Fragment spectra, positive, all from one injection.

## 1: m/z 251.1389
89.036 | 69 C2H5N2O2+; 107.045 | 75 C2H7N2O3+; 117.034 | 269 C8H5O+; 118.037 | 48; 120.079 | 30; 135.045 | 612 C8H7O2+; 138.056 | 35; 141.048 | 36; 145.029 | 274; 146.037 | 58; 151.042 | 986; 163.040 | 1000 C9H7O3+; 164.046 | 86; 180.045 | 52; 195.067 | 784; 206.109 | 28; 218.059 | 38; 234.124 | 52
Identity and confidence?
[M+H]+ of C13H18N2O3; best candidate, uncertain: Caffeoyl putrescin, NCCCCNC(=O)C=Cc1ccc(O)c(O)c1. Likely class: Cinnamic acids and derivatives. Estimated probability 0.53. RT = 1.2 min.
Ranked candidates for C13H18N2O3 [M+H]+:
Caffeoyl putrescin, NCCCCNC(=O)C=Cc1ccc(O)c(O)c1, p=53%
other, p=47%

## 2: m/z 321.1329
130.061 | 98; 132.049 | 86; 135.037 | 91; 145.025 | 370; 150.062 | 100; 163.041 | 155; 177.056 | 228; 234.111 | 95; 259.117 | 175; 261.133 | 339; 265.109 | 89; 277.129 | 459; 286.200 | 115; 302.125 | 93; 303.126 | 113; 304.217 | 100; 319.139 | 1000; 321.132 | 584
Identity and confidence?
Tentative composition C17H21O6+. The call may need more than this one scan. Much of the strong signal is not assigned to this ion. RT = 1.5 min

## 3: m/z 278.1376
91.049 | 125; 93.066 | 185; 110.096 | 77 C7H12N+; 117.037 | 33; 120.079 | 52 C8H10N+; 130.062 | 38; 132.080 | 40 C9H10N+; 140.104 | 42; 145.022 | 52; 147.043 | 73 C9H7O2+; 151.040 | 619 C8H7O3+; 152.038 | 30; 177.052 | 190 C10H9O3+; 221.082 | 146 C12H13O4+; 232.108 | 30; 260.103 | 198; 261.097 | 45; 278.139 | 1000 C15H20NO4+ (precursor)
Identity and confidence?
Tentative composition C15H20NO4+. Estimated probability 0.81. RT = 1.6 min.
Ranked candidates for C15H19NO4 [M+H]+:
Convolidine, COc1cc(C(=O)OC2CC3CCC(C2)N3)ccc1O, p=16%
other, p=84%

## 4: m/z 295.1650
91.053 | 232 C7H7+ benzyl/tropylium; 119.047 | 616 C8H7O+; 145.029 | 93 C9H5O2+; 147.045 | 938 C9H7O2+ coumaroyl acylium; 148.055 | 62; 151.042 | 105; 157.039 | 71 C9H5N2O+; 160.014 | 73; 162.031 | 62; 163.041 | 79; 163.112 | 70 C11H15O+; 175.041 | 945; 177.055 | 66 C10H9O3+ feruloyl acylium; 179.070 | 299 C10H11O3+ (*C=Cc1cc(OC)c(O)c(OC)c1); 190.058 | 68; 207.065 | 1000 C11H11O4+ (*C(=O)C=Cc1cc(OC)c(O)c(OC)c1); 208.073 | 112; 293.164 | 66
Identity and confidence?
Likely Sinapoylputrescine, COc1cc(C=CC(=O)NCCCCN)cc(OC)c1O (C15H22N2O4, [M+H]+). Estimated probability 0.75. RT = 1.6 min.
Ranked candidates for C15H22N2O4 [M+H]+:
Sinapoylputrescine, COc1cc(C=CC(=O)NCCCCN)cc(OC)c1O, p=75%
other, p=25%

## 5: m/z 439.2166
115.088 | 113 C5H11N2O+; 119.050 | 134 C8H7O+; 123.068 | 117; 147.045 | 1000 C9H7O2+; 148.049 | 158; 151.042 | 138; 153.016 | 121; 156.106 | 115; 177.054 | 214 C10H9O3+; 201.090 | 130 C13H13O2+; 217.136 | 253; 218.121 | 255; 248.128 | 302 C14H18NO3+; 260.146 | 364; 268.086 | 171; 277.171 | 743 C19H21N2+; 437.217 | 150; 439.215 | 823 C20H31N4O7+ (precursor)
Best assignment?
Ion C20H31N4O7+, likely [M+H]+ of C20H30N4O7; structure open. Likely class: Cinnamic acids and derivatives. This scan alone may not settle the call. Estimated probability 0.92. RT = 1.6 min.
Ranked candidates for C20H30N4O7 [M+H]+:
N=C(NCCCCNC(=O)C=Cc1ccc(O)cc1)NC1OC(CO)C(O)C(O)C1O (in silico), p=13%
other, p=87%

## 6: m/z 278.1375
91.053 | 236 C7H7+; 93.067 | 219; 94.069 | 51; 108.016 | 45; 110.096 | 127 C7H12N+; 118.065 | 52 C8H8N+; 120.082 | 53 C8H10N+; 123.046 | 37; 125.043 | 37; 145.028 | 58 C9H5O2+; 146.062 | 71; 151.040 | 601 C8H7O3+; 152.043 | 86; 177.053 | 67 C10H9O3+; 206.060 | 81; 221.081 | 92 C12H13O4+; 263.122 | 50; 278.140 | 1000 C15H20NO4+ (precursor)
What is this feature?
Ion C15H20NO4+, likely [M+H]+ of C15H19NO4; structure open. Estimated probability 0.86. RT = 1.6 min.
Ranked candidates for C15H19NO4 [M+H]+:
Convolidine, COc1cc(C(=O)OC2CC3CCC(C2)N3)ccc1O, p=45%
other, p=55%

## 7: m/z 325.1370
109.101 | 45 C8H13+; 125.057 | 54 C7H9O2+; 147.089 | 161; 173.072 | 204 C10H9N2O+; 174.075 | 55; 175.081 | 51; 176.081 | 54; 186.079 | 91; 191.082 | 1000 C10H11N2O2+; 192.083 | 139; 222.124 | 74; 225.083 | 45; 231.105 | 44; 243.109 | 50; 247.062 | 95 C13H11O5+; 279.136 | 100 C14H19N2O4+; 280.127 | 65; 307.137 | 139
Best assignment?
[M+H]+ of C15H20N2O6; a weak lead is Quinoxalinedione + 2Methyl +, Cc1cc2[nH]c(=O)c(=O)n(CC(O)C(O)C(O)CO)c2cc1C or something close to it. Estimated probability 0.59. RT = 1.8 min.
Ranked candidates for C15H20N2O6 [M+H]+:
Quinoxalinedione + 2Methyl +, Cc1cc2[nH]c(=O)c(=O)n(CC(O)C(O)C(O)CO)c2cc1C, p=43%
other, p=57%

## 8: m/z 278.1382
91.051 | 176; 93.069 | 64 C7H9+; 110.095 | 90 C7H12N+; 120.083 | 26; 121.084 | 19 C5H13O3+; 124.035 | 35; 138.082 | 20; 145.056 | 24; 151.039 | 310 C8H7O3+; 152.043 | 44; 166.089 | 29; 177.054 | 74 C10H9O3+; 206.062 | 29; 217.071 | 18; 221.082 | 114; 222.090 | 40; 242.101 | 28; 278.138 | 1000 C15H20NO4+ (precursor)
What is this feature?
[M+H]+ of C15H19NO4; probably Convolidine, COc1cc(C(=O)OC2CC3CCC(C2)N3)ccc1O or a near isomer. Estimated probability 0.75. RT = 1.9 min.
Ranked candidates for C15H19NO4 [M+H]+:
Convolidine, COc1cc(C(=O)OC2CC3CCC(C2)N3)ccc1O, p=46%
other, p=54%

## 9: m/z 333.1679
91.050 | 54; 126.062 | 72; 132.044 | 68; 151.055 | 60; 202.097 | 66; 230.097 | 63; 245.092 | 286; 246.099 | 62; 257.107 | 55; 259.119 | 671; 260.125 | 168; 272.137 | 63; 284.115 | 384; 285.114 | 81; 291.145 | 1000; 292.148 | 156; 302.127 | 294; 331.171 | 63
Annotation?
Reads as metal adduct ion. Estimated probability 0.52. RT = 2.2 min

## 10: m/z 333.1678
132.044 | 24; 151.061 | 23; 164.070 | 28; 230.096 | 38; 232.112 | 28; 245.093 | 217 C13H13N2O3+; 246.100 | 46 C11H12N5O2+; 257.105 | 45 C13H13N4O2+; 259.121 | 651 C13H15N4O2+; 260.124 | 102; 284.116 | 275 C14H14N5O2+; 285.119 | 61; 291.147 | 1000 C14H19N4O3+; 292.148 | 199; 302.127 | 322 C14H16N5O3+; 303.131 | 51; 316.144 | 44; 333.170 | 112
Identity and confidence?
Ion C15H21N6O3+, likely [M+H]+ of C15H20N6O3; structure open. Estimated probability 0.71. RT = 2.2 min

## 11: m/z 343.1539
107.055 | 99; 115.058 | 93; 117.069 | 120 C9H9+; 119.082 | 175; 128.066 | 161; 129.067 | 114; 131.050 | 200 C9H7O+; 132.061 | 295; 137.058 | 1000 C8H9O2+; 147.077 | 246; 160.053 | 200; 168.074 | 109; 175.076 | 440 C11H11O2+; 186.066 | 132; 281.095 | 101; 284.189 | 104; 309.095 | 191; 327.103 | 243
What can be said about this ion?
Tentative composition C20H23O5+. Estimated probability 0.79. RT = 2.3 min

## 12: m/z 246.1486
91.053 | 123 C7H7+; 93.068 | 131 C7H9+; 124.026 | 48; 124.112 | 715 C8H14N+; 125.118 | 70; 198.044 | 38; 246.149 | 1000 C15H20NO2+ (precursor)
Which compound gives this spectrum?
[M+H]+ of C15H19NO2; best candidate, uncertain: 3beta-Benzoyloxytropane, CN1C2CCC1CC(OC(=O)c1ccccc1)C2. Likely class: Benzene and substituted derivatives. Estimated probability 0.65. RT = 2.4 min.
Ranked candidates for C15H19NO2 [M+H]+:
3beta-Benzoyloxytropane, CN1C2CCC1CC(OC(=O)c1ccccc1)C2, p=65%
other, p=35%

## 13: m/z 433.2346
91.051 | 133; 93.067 | 359; 95.083 | 247; 98.982 | 916; 105.068 | 181 C8H9+; 107.084 | 199 C8H11+; 109.101 | 141 C8H13+; 121.100 | 238 C9H13+; 133.101 | 182 C10H13+; 135.116 | 247 C10H15+; 147.114 | 112; 155.011 | 216; 161.136 | 157; 243.213 | 188 C18H27+; 261.223 | 470 C18H29O+; 262.225 | 115; 335.258 | 1000 C21H35O3+; 336.267 | 275
Which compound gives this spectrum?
Ion C21H38O7P+, likely [M+H]+ of C21H37O7P; structure open. Likely class: Glycerophospholipids. Estimated probability 0.94. RT = 4.9 min

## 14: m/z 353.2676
91.051 | 199; 93.068 | 388; 95.082 | 448; 105.068 | 187 C8H9+; 107.085 | 363 C8H11+; 109.101 | 170 C8H13+; 117.068 | 166 C9H9+; 119.085 | 196 C9H11+; 121.102 | 344 C9H13+; 131.084 | 224 C10H11+; 133.101 | 137 C10H13+; 135.114 | 180; 149.130 | 195; 159.115 | 152 C12H15+; 243.215 | 222; 261.223 | 1000 C18H29O+; 262.231 | 170; 335.258 | 168 C21H35O3+
What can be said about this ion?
Ion C21H37O4+, likely [M+H]+ of C21H36O4; structure open. Likely class: Fatty Acyls. This scan alone may not settle the call. Estimated probability 0.93. RT = 5.0 min

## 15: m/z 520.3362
104.106 | 255 C5H14NO+; 109.100 | 32; 121.096 | 33; 124.998 | 120 C2H6O4P+; 166.059 | 32; 184.074 | 1000; 185.075 | 61; 243.205 | 24; 258.108 | 94 C8H21NO6P+; 261.223 | 51 C18H29O+; 262.225 | 83; 263.228 | 42; 336.263 | 34; 337.272 | 106 C21H37O3+; 338.270 | 26; 502.326 | 186 C26H49NO6P+; 503.332 | 66; 520.338 | 473 C26H51NO7P+ (precursor)
Annotation?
Tentatively the lipid LPC 18:2 (C26H50NO7P, [M+H]+). Estimated probability 0.65. RT = 5.1 min

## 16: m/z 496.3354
98.981 | 57; 104.106 | 124 C5H14NO+; 125.001 | 120 C2H6O4P+; 128.067 | 48; 147.124 | 45; 155.014 | 45; 184.073 | 1000; 185.075 | 107; 263.241 | 101; 296.198 | 44 C13H31NO4P+; 313.273 | 127 C19H37O3+; 314.269 | 49 C18H36NO3+; 327.251 | 41 C19H35O4+; 337.279 | 198; 338.285 | 58; 436.338 | 58; 478.321 | 51; 494.349 | 48
Identity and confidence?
Tentative composition C24H51NO7P+. Estimated probability 0.86. RT = 5.2 min

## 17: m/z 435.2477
93.066 | 48; 95.083 | 179; 98.982 | 434 H4O4P+; 105.068 | 28; 107.085 | 30; 109.099 | 88 C8H13+; 119.085 | 36; 133.102 | 33; 135.113 | 28; 147.117 | 36; 155.011 | 167; 173.023 | 62; 245.224 | 101 C18H29+; 263.238 | 223 C18H31O+; 264.241 | 62; 337.274 | 1000 C21H37O3+; 338.278 | 290; 339.284 | 28
What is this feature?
Tentatively the lipid LPA 18:2 (C21H39O7P, [M+H]+). Estimated probability 0.57. RT = 5.3 min

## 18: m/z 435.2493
93.067 | 71; 95.082 | 100; 97.066 | 37; 98.983 | 488 H4O4P+; 107.083 | 99; 109.098 | 78; 119.087 | 59; 121.100 | 73 C9H13+; 135.114 | 70; 137.130 | 47; 155.012 | 211; 173.019 | 67 C3H10O6P+; 245.225 | 155 C18H29+; 246.227 | 50; 263.237 | 202 C18H31O+; 264.242 | 43; 337.274 | 1000 C21H37O3+; 338.277 | 298
Identity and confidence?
Tentatively the lipid LPA 18:2 (C21H39O7P, [M+H]+). Estimated probability 0.57. RT = 5.3 min

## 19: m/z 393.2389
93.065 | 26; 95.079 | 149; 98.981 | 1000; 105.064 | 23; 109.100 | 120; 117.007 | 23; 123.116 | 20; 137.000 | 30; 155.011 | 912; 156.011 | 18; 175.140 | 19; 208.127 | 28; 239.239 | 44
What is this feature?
Composition C19H38O6P+; not identified further. Much of the strong signal is not assigned to this ion. RT = 5.5 min

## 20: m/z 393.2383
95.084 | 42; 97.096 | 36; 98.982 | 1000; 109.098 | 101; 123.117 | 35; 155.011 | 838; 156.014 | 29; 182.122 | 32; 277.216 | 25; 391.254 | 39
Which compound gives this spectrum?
Composition C19H38O6P+; not identified further. Much of the strong signal is not assigned to this ion. RT = 5.6 min

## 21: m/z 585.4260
105.069 | 184 C8H9+; 107.084 | 219 C8H11+; 109.100 | 1000 C8H13+; 119.084 | 353 C9H11+; 121.100 | 157 C9H13+; 131.084 | 157 C10H11+; 133.100 | 236 C10H13+; 145.101 | 405 C11H13+; 157.101 | 237 C12H13+; 159.115 | 239 C12H15+; 171.117 | 137 C13H15+; 173.131 | 135 C13H17+; 183.118 | 171 C14H15+; 185.131 | 138 C14H17+; 197.134 | 177 C15H17+; 209.133 | 189 C16H17+; 221.152 | 356 C14H21O2+; 223.147 | 156 C17H19+
Best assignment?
Ion C40H57O3+, likely [M+H]+ of C40H56O3; structure open. Likely class: Prenol lipids. Estimated probability 0.80. RT = 7.4 min.
Ranked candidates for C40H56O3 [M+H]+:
Antheraxanthin, CC(C=CC=C(C)C=CC1=C(C)CC(O)CC1(C)C)=CC=CC=C(C)C=CC=C(C)C=CC12OC1(C)CC(O)CC2(C)C, p=24%
capsanthin, CC(C=CC=C(C)C=CC(=O)C1(C)CC(O)CC1(C)C)=CC=CC=C(C)C=CC=C(C)C=CC1=C(C)CC(O)CC1(C)C, p=21%
CC(=O)CCCC(C)(C)C(=O)C=CC(C)=CC=CC(C)=CC=CC=C(C)C=CC=C(C)C=CC12OC1(C)CCCC2(C)C, p=4%
other, p=51%

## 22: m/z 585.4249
105.069 | 283 C8H9+; 107.085 | 262 C8H11+; 109.100 | 1000 C8H13+; 119.085 | 611 C9H11+; 131.085 | 216 C10H11+; 133.101 | 382 C10H13+; 145.100 | 583 C11H13+; 157.101 | 380 C12H13+; 159.111 | 256; 169.103 | 187; 171.116 | 185 C13H15+; 183.118 | 186 C14H15+; 185.131 | 185 C14H17+; 197.134 | 336 C15H17+; 209.132 | 232 C16H17+; 211.150 | 217; 221.147 | 250; 223.150 | 195 C17H19+
What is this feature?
Ion C40H57O3+, likely [M+H]+ of C40H56O3; structure open. Likely class: Prenol lipids. Estimated probability 0.79. RT = 7.6 min.
Ranked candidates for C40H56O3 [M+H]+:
Antheraxanthin, CC(C=CC=C(C)C=CC1=C(C)CC(O)CC1(C)C)=CC=CC=C(C)C=CC=C(C)C=CC12OC1(C)CC(O)CC2(C)C, p=24%
capsanthin, CC(C=CC=C(C)C=CC(=O)C1(C)CC(O)CC1(C)C)=CC=CC=C(C)C=CC=C(C)C=CC1=C(C)CC(O)CC1(C)C, p=21%
CC(=O)CCCC(C)(C)C(=O)C=CC(C)=CC=CC(C)=CC=CC=C(C)C=CC=C(C)C=CC12OC1(C)CCCC2(C)C, p=4%
other, p=51%

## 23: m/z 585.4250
105.068 | 493 C8H9+; 107.085 | 400 C8H11+; 109.099 | 645 C8H13+; 119.085 | 1000 C9H11+; 133.101 | 548 C10H13+; 145.101 | 875 C11H13+; 157.101 | 621 C12H13+; 159.116 | 562 C12H15+; 169.101 | 346 C13H13+; 171.117 | 316 C13H15+; 183.118 | 369 C14H15+; 185.133 | 326 C14H17+; 197.131 | 348 C15H17+; 209.133 | 389 C16H17+; 211.149 | 358 C16H19+; 352.241 | 332; 491.348 | 322 C33H47O3+; 504.356 | 631
Best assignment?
Ion C40H57O3+, likely [M+H]+ of C40H56O3; structure open. Likely class: Prenol lipids. This scan alone may not settle the call. Estimated probability 0.73. RT = 7.7 min.
Ranked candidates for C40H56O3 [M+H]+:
Antheraxanthin, CC(C=CC=C(C)C=CC1=C(C)CC(O)CC1(C)C)=CC=CC=C(C)C=CC=C(C)C=CC12OC1(C)CC(O)CC2(C)C, p=19%
capsanthin, CC(C=CC=C(C)C=CC(=O)C1(C)CC(O)CC1(C)C)=CC=CC=C(C)C=CC=C(C)C=CC1=C(C)CC(O)CC1(C)C, p=17%
CC(=O)CCCC(C)(C)C(=O)C=CC(C)=CC=CC(C)=CC=CC=C(C)C=CC=C(C)C=CC12OC1(C)CCCC2(C)C, p=3%
other, p=61%

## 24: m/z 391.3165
91.052 | 67 C7H7+; 93.066 | 167; 95.047 | 108; 105.070 | 101 C8H9+; 107.084 | 560 C8H11+; 109.098 | 101; 119.086 | 187 C9H11+; 120.096 | 113; 121.100 | 201 C9H13+; 130.077 | 173; 131.081 | 88; 133.100 | 182 C10H13+; 135.115 | 275 C10H15+; 137.092 | 124; 145.101 | 876 C11H13+; 163.112 | 1000 C11H15O+; 164.115 | 194; 199.108 | 67
What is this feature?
Tentative composition C25H43O3+. Estimated probability 0.67. RT = 7.7 min

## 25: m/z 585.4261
105.068 | 705 C8H9+; 107.084 | 511 C8H11+; 109.099 | 691 C8H13+; 119.084 | 902 C9H11+; 121.099 | 493; 131.084 | 562 C10H11+; 133.100 | 690 C10H13+; 143.085 | 503 C11H11+; 145.100 | 1000 C11H13+; 157.101 | 477 C12H13+; 159.115 | 615 C12H15+; 183.115 | 475 C14H15+; 195.116 | 426 C15H15+; 197.132 | 473 C15H17+; 209.134 | 459 C16H17+; 211.147 | 632 C16H19+; 223.149 | 497 C17H19+; 354.242 | 528
Annotation?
[M+H]+ of C40H56O3; probably Antheraxanthin, CC(C=CC=C(C)C=CC1=C(C)CC(O)CC1(C)C)=CC=CC=C(C)C=CC=C(C)C=CC12OC1(C)CC(O)CC2(C)C or a near isomer. Likely class: Prenol lipids. Estimated probability 0.79. RT = 7.7 min.
Ranked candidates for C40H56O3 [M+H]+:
Antheraxanthin, CC(C=CC=C(C)C=CC1=C(C)CC(O)CC1(C)C)=CC=CC=C(C)C=CC=C(C)C=CC12OC1(C)CC(O)CC2(C)C, p=50%
Flavoxanthin, CC(C=CC=C(C)C=CC1C(C)=CC(O)CC1(C)C)=CC=CC=C(C)C=CC=C(C)C1C=C2C(C)(C)CC(O)CC2(C)O1, p=14%
CC(C=CC=C(C)C=CC1C(C)=CC(O)CC1(C)C)=CC=CC=C(C)C=CC=C(C)C=CC1(O)C(C)=CC(O)CC1(C)C, p=7%
other, p=29%

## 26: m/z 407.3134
93.063 | 139; 95.051 | 123; 105.066 | 412; 107.085 | 588 C8H11+; 109.094 | 109; 121.096 | 259; 133.100 | 1000 C10H13+; 134.104 | 153; 135.117 | 417 C10H15+; 137.058 | 235 C8H9O2+; 145.103 | 309; 159.116 | 292 C12H15+; 161.098 | 568; 162.097 | 227; 163.111 | 815 C11H15O+; 177.129 | 118; 179.106 | 501 C11H15O2+; 205.122 | 132 C13H17O2+
Which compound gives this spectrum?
Tentative composition C25H43O4+. Estimated probability 0.52. RT = 7.8 min

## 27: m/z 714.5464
94.061 | 16; 107.084 | 12; 119.085 | 14; 233.228 | 14; 245.226 | 18; 250.254 | 106 C17H32N+; 251.257 | 22; 262.254 | 1000 C18H32N+; 263.257 | 210; 264.265 | 20; 272.256 | 28; 280.266 | 121; 281.266 | 25; 504.476 | 20; 516.476 | 54 C34H62NO2+; 517.479 | 20; 518.490 | 22; 534.487 | 24
Which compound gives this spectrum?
Tentatively the lipid HexCer 34:2;O3 (C40H75NO9, [M+H]+). Estimated probability 0.52. RT = 8.1 min

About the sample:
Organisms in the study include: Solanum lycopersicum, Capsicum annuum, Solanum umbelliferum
Mass spectrometer: micrOTOF-Q II
Run details: extract: ethyl acetate:methanol:water 2:2:1; material: fruit; fruit state: dry
Title: 3D Nightshades MTQ
Repository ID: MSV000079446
